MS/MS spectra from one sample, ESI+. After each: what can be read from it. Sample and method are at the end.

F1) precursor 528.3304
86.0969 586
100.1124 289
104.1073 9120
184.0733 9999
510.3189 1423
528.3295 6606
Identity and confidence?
A weak lead: LPC 16:0;O2, C24H50NO9P, [M+H]+. Retention 5.2 min.

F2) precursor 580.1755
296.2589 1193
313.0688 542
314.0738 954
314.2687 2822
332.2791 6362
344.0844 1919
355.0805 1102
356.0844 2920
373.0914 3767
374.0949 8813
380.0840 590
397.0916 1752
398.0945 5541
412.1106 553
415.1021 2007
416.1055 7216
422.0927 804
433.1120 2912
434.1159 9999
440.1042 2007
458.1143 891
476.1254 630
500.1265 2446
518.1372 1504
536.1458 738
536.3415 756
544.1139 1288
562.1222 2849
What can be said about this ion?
Best ion formula, uncertain: C27H31O14+. The selected precursor is its M+1 isotope peak. Retention 5.0 min.

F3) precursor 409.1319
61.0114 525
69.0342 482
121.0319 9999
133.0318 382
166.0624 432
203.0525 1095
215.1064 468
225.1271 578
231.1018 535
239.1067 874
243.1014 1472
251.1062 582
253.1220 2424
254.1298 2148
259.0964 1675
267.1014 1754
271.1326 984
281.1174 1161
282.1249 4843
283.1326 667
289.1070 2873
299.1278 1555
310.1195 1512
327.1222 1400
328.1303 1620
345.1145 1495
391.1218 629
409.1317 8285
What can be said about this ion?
Ion C20H25O7S+, likely [M+H]+ of C20H24O7S; structure open. Retention 5.3 min.
Chance of each structure for C20H24O7S [M+H]+: SR-Podolactone D, C[S+]([O-])CC(C)(O)C1OC(=O)C=C2C3(C)CC=CC4(C)C(=O)OC(C43)C3OC231 20%; not listed 80%

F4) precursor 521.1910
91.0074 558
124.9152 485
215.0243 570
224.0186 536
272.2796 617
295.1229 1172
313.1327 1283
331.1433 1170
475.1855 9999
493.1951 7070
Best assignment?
Mass differences fit CH2O2 to 475.1855. Retention 5.5 min.

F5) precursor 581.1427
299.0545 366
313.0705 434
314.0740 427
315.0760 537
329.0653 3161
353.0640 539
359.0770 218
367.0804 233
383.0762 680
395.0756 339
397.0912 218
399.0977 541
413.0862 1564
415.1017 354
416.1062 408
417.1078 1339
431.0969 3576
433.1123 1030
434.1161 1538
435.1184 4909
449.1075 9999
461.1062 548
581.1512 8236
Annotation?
Tentative formulas, best first: C25H29N2O12S+ (97% of fragment height). Retention 4.1 min.

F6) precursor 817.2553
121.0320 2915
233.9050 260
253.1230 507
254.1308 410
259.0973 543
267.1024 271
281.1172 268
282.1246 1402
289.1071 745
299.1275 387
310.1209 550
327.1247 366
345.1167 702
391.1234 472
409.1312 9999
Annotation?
Best ion formula, uncertain: C40H49O14S2+. Another ion of the same compound would help confirm this. Retention 5.4 min.

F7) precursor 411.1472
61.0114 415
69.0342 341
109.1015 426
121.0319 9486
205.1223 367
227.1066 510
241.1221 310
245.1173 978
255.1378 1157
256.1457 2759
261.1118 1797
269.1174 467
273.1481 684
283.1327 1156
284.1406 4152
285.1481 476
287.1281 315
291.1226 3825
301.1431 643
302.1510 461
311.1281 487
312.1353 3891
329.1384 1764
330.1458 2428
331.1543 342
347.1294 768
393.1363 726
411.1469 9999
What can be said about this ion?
Ion C20H27O7S+, likely [M+H]+ of C20H26O7S; structure open. Retention 5.4 min.
Chance of each structure for C20H26O7S [M+H]+: C[S+]([O-])CC(C)(O)C1OC(=O)C=C2C3(C)CCCC4(C)C(=O)OC(C43)C3OC231 47%; not listed 53%

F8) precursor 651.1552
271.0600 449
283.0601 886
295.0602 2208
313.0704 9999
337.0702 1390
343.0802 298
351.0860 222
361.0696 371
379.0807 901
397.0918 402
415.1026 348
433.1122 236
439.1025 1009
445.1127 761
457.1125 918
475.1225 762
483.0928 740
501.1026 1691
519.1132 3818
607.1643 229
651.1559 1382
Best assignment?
Mass differences fit C5H8O4 to 519.1132. Likely Vitexin 6''-O-malonyl 2''-O-xyloside, O=C(O)CC(=O)OCC1OC(c2c(O)cc(O)c3c(=O)cc(-c4ccc(O)cc4)oc23)C(OC2OCC(O)C(O)C2O)C(O)C1O or a close isomer (C29H30O17, [M+H]+). Retention 4.5 min.

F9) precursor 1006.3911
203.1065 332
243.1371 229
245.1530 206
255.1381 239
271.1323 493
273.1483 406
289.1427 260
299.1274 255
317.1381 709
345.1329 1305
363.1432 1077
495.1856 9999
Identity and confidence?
Ion C48H64NO22+, likely [2M+NH4]+ of C24H30O11; structure open. Another ion of the same compound would help confirm this. Retention 4.3 min.

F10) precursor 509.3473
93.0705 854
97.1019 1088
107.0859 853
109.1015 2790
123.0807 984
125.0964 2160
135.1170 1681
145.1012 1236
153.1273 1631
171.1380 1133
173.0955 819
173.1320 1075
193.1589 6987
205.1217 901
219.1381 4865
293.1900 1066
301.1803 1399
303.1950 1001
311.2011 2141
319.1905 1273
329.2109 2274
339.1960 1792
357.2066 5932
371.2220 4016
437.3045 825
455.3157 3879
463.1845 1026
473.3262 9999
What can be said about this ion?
Mass differences fit 2 H2O to 473.3262, 3 H2O to 455.3157. Fragment formulas: 473.3262 C29H45O5+, 219.1381 C14H19O2+, 193.1589 C13H21O+. Ion C29H49O7+, likely [M+H]+ of C29H48O7; structure open. Retention 5.2 min.
Chance of each structure for C29H48O7 [M+H]+: Rapisterone C, CCC(CC(O)C(C)(O)C1CCC2(O)C3=CC(=O)C4CC(O)C(O)CC4(C)C3CCC12C)C(C)(C)O 7%; CC(C)C(CC(O)C(C)(O)C1CCC2(O)C3=CC(=O)C4CC(O)C(O)CC4(C)C3CCC12C)C(C)O 3%; not listed 90%

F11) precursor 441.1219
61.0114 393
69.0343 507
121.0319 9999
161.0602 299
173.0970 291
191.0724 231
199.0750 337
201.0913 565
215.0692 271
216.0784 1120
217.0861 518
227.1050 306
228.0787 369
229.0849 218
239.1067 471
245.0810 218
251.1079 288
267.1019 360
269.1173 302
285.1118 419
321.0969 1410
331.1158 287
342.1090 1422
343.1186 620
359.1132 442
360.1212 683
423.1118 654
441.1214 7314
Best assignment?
Ion C20H25O9S+, likely [M+H]+ of C20H24O9S; structure open. Retention 3.7 min.
Chance of each structure for C20H24O9S [M+H]+: C[S+]([O-])CC(C)(O)C1OC(=O)C=C2C3(C)C4OC4C(O)C4(C)C(=O)OC(C43)C3OC231 16%; not listed 84%

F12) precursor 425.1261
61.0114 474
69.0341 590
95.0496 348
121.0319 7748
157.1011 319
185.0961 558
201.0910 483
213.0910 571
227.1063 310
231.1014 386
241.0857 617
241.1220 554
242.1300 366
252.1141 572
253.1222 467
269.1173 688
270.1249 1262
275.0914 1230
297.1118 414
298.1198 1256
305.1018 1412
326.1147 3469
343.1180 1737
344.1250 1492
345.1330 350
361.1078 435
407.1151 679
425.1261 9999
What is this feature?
Assigned ions: 343.1180 C19H19O6+, 121.0319 C4H9O2S+. Tentatively C[S+]([O-])CC(C)(O)C1OC(=O)C=C2C3(C)C4OC4CC4(C)C(=O)OC(C43)C3OC231 or a related isomer (C20H24O8S, [M+H]+). Retention 4.5 min.

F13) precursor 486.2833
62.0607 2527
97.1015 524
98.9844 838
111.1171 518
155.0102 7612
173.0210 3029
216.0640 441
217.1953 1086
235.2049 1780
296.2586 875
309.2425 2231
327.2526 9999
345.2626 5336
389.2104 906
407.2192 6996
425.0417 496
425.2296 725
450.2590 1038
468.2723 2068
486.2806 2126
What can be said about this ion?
Mass differences fit H2O to 468.2723. Tentative formulas, best first: C21H45NO9P+ (71% of fragment height). If right, neutral C21H44NO9P, [M+H]+. Under C21H45NO9P+: peaks explained: 407.2192 C19H36O7P+, 327.2526 C19H35O4+, 309.2425 C19H33O3+, 173.0210 C3H10O6P+, 155.0102 C3H8O5P+, 62.0607 C2H8NO+. Retention 5.2 min.

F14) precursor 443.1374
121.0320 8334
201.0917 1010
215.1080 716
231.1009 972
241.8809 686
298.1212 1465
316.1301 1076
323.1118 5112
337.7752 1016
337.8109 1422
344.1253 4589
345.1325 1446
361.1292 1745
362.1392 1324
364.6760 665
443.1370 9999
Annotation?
Fragments: 361.1292 C19H21O7+, 121.0320 C4H9O2S+. Ion C20H27O9S+, likely [M+H]+ of C20H26O9S; structure open. Retention 3.5 min.

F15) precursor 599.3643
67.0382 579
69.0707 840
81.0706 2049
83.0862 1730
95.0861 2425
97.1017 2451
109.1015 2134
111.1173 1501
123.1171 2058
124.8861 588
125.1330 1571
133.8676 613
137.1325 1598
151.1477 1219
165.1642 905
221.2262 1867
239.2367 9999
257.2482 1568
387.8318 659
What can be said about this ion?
Small ions: 109.1015 C8H13+, 97.1017 C7H13+, 95.0861 C7H11+. Tentative formulas, best first: C28H55O13+ (68% of fragment height); C39H52O3P+ (68% of fragment height). If right, neutral C28H54O13, [M+H]+. Retention 5.0 min.

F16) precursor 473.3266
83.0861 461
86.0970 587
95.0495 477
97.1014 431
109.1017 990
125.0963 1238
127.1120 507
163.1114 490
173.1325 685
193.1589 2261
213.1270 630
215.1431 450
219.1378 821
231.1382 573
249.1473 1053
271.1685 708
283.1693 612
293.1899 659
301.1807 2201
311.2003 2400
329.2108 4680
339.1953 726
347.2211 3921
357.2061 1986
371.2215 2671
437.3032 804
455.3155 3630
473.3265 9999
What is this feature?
Small ions: 173.1325 C13H17+, 125.0963 C8H13O+, 109.1017 C8H13+. Retention 5.2 min.

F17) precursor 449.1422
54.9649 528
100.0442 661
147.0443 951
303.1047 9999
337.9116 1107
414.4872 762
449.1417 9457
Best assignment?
Assigned ions: 303.1047 C11H20NaO8+, 147.0443 C9H7O2+. Best ion formula, uncertain: C20H26NaO10+. Retention 5.9 min.

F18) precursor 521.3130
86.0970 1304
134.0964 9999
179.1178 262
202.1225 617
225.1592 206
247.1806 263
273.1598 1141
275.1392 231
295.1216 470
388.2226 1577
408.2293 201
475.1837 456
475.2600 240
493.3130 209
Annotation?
Assigned ions: 388.2226 C21H30N3O4+, 273.1598 C16H21N2O2+, 202.1225 C13H16NO+, 134.0964 C9H12N+, 86.0970 C5H12N+. Ion C30H41N4O4+, likely [M+H]+ of C30H40N4O4; structure open. Retention 5.5 min.
Chance of each structure for C30H40N4O4 [M+H]+: Sanjoinine B, CCC(C)C1NC(=O)C(NC(=O)C(Cc2ccccc2)NC)C(C(C)C)Oc2ccc(cc2)C=CNC1=O 17%; CNC(Cc1ccccc1)C(=O)NC1C(=O)NC(CC(C)C)C(=O)NC=Cc2ccc(cc2)OC1C(C)C 11%; not listed 72%

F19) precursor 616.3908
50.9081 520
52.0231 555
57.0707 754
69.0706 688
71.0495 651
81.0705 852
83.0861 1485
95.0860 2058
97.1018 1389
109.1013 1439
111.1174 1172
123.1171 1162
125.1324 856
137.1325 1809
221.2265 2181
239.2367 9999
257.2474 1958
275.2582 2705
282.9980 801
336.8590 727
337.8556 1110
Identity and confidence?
Small ions: 137.1325 C10H17+, 109.1013 C8H13+, 95.0860 C7H11+. Tentative formulas, best first: C28H58NO13+ (64% of fragment height). Retention 5.0 min.

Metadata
Organism: Podocarpus macrophyllus
Mass spectrometer: Orbitrap Fusion
Run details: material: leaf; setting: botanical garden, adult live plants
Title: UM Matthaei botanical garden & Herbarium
Tags: Plant peptides
